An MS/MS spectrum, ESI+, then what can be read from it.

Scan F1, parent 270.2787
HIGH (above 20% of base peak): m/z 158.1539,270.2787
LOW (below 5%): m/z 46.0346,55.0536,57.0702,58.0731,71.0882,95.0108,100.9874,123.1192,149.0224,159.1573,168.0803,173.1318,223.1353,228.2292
C17H36NO+; most likely C17H35NO as [M+H]+. No structure assigned. It comes off at 36.7 min.
Annotated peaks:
- 270.2787: C17H36NO+ (precursor)
- 158.1539: C9H20NO+ (loss of C8H16)
- 57.0702: C4H9+

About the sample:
Sample origin: Stereospermum acuminatissimum
Study design: Dereplication of iridoid-type compounds in an extract of Stereospermum acuminatissimum using GNPS molecular networking.
Dataset: extraction of irridoids from stereospermum genus.
Keywords: iridoids
Repository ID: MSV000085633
